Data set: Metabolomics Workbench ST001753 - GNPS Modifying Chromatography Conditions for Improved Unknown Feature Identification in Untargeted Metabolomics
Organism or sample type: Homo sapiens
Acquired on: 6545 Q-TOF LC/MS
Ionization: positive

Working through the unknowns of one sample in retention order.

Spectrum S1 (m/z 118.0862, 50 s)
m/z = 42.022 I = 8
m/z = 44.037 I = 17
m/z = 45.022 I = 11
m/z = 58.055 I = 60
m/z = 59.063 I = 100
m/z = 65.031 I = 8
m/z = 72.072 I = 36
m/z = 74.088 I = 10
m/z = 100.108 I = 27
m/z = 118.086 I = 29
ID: Ion formula C5H12NO2+; adduct and structure open. Much of the strong signal is not assigned to this ion.

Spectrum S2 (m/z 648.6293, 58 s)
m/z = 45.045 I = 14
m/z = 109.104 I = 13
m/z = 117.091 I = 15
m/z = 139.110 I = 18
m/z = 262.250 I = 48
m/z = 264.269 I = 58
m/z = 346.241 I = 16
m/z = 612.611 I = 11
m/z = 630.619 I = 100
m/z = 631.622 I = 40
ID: Likely the lipid Cer 42:2;O2 (C42H81NO3, [M+H]+).
Peak formulas, by exact mass: 630.619 = C42H80NO2+ | 264.269 = C18H34N+ | 117.091 = C6H13O2+

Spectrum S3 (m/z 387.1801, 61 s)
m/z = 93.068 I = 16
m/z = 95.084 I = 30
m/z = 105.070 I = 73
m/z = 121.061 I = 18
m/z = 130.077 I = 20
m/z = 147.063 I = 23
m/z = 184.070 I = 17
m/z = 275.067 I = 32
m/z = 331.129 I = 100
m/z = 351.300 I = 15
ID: By mass alone: 105.070 C8H9+. No formula scored well. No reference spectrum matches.
